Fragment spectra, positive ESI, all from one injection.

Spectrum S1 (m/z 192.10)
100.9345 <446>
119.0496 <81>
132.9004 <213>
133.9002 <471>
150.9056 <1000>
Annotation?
Reads as inorganic or metal-containing ion. A better scan would help confirm this. Retention time: 11.5 min.

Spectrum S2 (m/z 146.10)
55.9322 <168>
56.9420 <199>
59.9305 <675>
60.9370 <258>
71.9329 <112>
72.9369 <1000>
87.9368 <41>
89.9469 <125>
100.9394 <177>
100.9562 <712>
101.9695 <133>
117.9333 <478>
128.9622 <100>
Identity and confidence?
Reads as inorganic or metal-containing ion. Retention time: 11.5 min.

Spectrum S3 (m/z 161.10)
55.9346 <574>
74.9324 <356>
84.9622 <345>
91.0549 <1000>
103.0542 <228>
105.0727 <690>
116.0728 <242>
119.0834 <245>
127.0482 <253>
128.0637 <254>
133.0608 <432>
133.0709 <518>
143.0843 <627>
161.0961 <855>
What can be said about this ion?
Reads as inorganic or metal-containing ion. A better scan would help confirm this. Retention time: 11.5 min.

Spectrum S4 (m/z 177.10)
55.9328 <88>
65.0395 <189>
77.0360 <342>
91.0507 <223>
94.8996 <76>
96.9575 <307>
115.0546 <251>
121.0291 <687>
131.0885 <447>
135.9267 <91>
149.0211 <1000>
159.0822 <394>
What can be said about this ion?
Reads as inorganic or metal-containing ion. A better scan would help confirm this. Retention time: 11.5 min.

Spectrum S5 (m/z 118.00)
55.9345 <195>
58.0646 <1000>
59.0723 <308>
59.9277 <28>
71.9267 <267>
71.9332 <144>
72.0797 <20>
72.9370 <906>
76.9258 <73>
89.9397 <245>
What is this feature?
Reads as inorganic or metal-containing ion. Retention time: 11.6 min.

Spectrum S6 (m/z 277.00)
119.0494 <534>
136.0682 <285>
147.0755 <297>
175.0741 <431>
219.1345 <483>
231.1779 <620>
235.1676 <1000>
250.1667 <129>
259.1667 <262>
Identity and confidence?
Reads as inorganic or metal-containing ion. A better scan would help confirm this. Retention time: 11.6 min.

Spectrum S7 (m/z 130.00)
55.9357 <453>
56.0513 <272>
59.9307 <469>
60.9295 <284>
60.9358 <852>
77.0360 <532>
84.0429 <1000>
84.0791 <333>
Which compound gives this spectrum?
Reads as inorganic or metal-containing ion. A better scan would help confirm this. Retention time: 11.6 min.

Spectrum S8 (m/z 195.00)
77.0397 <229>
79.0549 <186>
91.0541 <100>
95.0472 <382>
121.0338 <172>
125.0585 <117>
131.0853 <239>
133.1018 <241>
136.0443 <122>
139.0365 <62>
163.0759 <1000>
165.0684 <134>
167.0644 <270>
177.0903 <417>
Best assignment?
Unassigned. Retention time: 11.6 min.

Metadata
Organism or sample type: Mus musculus
MS platform: ABI Sciex 5600 TripleTOF
Treatment: none (chow diet)
Material: serum
Genotype: wild type
This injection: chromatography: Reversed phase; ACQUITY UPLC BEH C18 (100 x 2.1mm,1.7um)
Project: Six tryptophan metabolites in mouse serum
